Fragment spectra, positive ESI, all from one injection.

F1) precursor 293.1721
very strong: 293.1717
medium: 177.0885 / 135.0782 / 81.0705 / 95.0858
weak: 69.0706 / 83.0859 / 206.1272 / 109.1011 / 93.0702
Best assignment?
Best ion formula, uncertain: C15H26NaO4+. Estimated probability 0.61. Energy setting: 27.5.
Peaks: 69.0706 C5H9+ | 81.0705 C6H9+ | 83.0859 C6H11+ | 93.0702 C7H9+ | 95.0858 C7H11+ | 109.1011 C8H13+ | 135.0782 C7H12NaO+ | 177.0885 C9H14NaO2+ | 293.1717 precursor

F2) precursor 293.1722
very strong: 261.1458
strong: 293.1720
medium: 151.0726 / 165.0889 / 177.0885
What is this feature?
Mass differences fit CH4O to 261.1458. Tentative formulas, best first: C15H26NaO4+ (score 0.10, explains 91%). Energy setting: 27.5.

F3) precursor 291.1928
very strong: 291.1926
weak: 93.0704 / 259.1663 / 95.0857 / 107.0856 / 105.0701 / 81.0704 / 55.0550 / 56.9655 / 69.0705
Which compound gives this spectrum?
Mass differences fit CH4O to 259.1663. Fragments with one fitting formula: 107.0856 C8H11+, 95.0857 C7H11+, 93.0704 C7H9+, 81.0704 C6H9+, 69.0705 C5H9+. Energy setting: 27.5.

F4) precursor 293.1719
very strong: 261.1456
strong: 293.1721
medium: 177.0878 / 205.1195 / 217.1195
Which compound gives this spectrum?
Mass differences fit CH4O to 261.1456. Energy setting: 27.5.

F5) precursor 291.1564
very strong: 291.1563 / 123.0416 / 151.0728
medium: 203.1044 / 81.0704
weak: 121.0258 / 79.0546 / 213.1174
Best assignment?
Fragments with one fitting formula: 81.0704 C6H9+, 79.0546 C6H7+. Tentative formulas, best first: C15H24NaO4+ (score 0.18, explains 93%). Energy setting: 27.5.

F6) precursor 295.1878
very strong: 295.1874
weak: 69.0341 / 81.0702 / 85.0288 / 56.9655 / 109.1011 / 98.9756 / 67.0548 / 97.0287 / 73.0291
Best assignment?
Fragments with one fitting formula: 109.1011 C8H13+, 85.0288 C4H5O2+, 81.0702 C6H9+, 73.0291 C3H5O2+, 69.0341 C4H5O+, 67.0548 C5H7+. Tentative formulas, best first: C15H28NaO4+ (score 0.13, explains 75%). Energy setting: 27.5.

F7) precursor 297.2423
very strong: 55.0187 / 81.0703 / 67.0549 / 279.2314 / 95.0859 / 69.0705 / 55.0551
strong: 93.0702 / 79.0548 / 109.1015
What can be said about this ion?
Tentatively the lipid FA 18:2;O (C18H32O3, [M+H]+). Estimated probability 0.66. Energy setting: 27.5.
Peaks: 55.0187 C3H3O+ | 55.0551 C4H7+ | 67.0549 C5H7+ | 69.0705 C5H9+ | 79.0548 C6H7+ | 81.0703 C6H9+ | 93.0702 C7H9+ | 95.0859 C7H11+ | 109.1015 C8H13+ | 279.2314 C18H31O2+

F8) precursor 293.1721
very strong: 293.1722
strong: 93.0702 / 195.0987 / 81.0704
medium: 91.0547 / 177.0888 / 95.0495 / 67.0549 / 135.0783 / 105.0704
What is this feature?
Best ion formula, uncertain: C15H26NaO4+. Estimated probability 0.61. Energy setting: 27.5.
Peaks: 67.0549 C5H7+ | 81.0704 C6H9+ | 91.0547 C7H7+ | 93.0702 C7H9+ | 95.0495 C6H7O+ | 105.0704 C8H9+ | 135.0783 C7H12NaO+ | 177.0888 C9H14NaO2+ | 195.0987 C9H16NaO3+ | 293.1722 precursor

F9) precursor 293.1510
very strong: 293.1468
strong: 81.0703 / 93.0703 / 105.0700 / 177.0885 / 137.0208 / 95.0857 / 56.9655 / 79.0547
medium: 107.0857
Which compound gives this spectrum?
Fragments with one fitting formula: 107.0857 C8H11+, 105.0700 C8H9+, 95.0857 C7H11+, 93.0703 C7H9+, 81.0703 C6H9+, 79.0547 C6H7+. Energy setting: 27.5.

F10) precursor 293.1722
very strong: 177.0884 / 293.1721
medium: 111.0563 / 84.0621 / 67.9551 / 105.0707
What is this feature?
Best ion formula, uncertain: C15H26NaO4+. Estimated probability 0.73. Energy setting: 27.5.
Peaks: 105.0707 C8H9+ | 177.0884 C9H14NaO2+ | 293.1721 precursor

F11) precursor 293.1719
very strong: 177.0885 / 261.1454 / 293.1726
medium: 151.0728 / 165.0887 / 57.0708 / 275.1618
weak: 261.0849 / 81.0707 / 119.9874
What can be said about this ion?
Mass differences fit CH4O to 261.1454. Energy setting: 27.5.

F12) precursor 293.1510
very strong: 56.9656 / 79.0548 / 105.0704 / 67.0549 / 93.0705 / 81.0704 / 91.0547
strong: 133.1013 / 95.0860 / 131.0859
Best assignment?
Fragments with one fitting formula: 133.1013 C10H13+, 131.0859 C10H11+, 105.0704 C8H9+, 95.0860 C7H11+, 93.0705 C7H9+, 91.0547 C7H7+, 81.0704 C6H9+, 79.0548 C6H7+. Energy setting: 27.5.

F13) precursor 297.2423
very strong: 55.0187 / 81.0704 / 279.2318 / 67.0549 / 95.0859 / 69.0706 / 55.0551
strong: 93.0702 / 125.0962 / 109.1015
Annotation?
Tentatively the lipid FA 18:2;O (C18H32O3, [M+H]+). Estimated probability 0.65. Energy setting: 27.5.
Peaks: 55.0187 C3H3O+ | 55.0551 C4H7+ | 67.0549 C5H7+ | 69.0706 C5H9+ | 81.0704 C6H9+ | 93.0702 C7H9+ | 95.0859 C7H11+ | 109.1015 C8H13+ | 125.0962 C8H13O+ | 279.2318 C18H31O2+

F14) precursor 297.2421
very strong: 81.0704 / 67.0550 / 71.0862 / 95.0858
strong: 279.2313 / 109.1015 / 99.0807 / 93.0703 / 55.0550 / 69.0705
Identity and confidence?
Tentatively the lipid FA 18:2;O (C18H32O3, [M+H]+). Estimated probability 0.60. Energy setting: 27.5.
Peaks: 55.0550 C4H7+ | 67.0550 C5H7+ | 69.0705 C5H9+ | 71.0862 C5H11+ | 81.0704 C6H9+ | 93.0703 C7H9+ | 95.0858 C7H11+ | 99.0807 C6H11O+ | 109.1015 C8H13+

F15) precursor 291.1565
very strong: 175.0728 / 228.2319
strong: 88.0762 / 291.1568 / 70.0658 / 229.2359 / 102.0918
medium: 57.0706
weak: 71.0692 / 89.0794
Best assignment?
Mass differences fit C8H13NO5 to 88.0762. Fragments with one fitting formula: 102.0918 C5H12NO+, 88.0762 C4H10NO+, 70.0658 C4H8N+. Energy setting: 27.5.

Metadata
Source given for the study: Illicium henryi
Acquired on: Q Exactive
Study: Reference metabolome of Illicium henryi, several tissues, redundant spectra removed
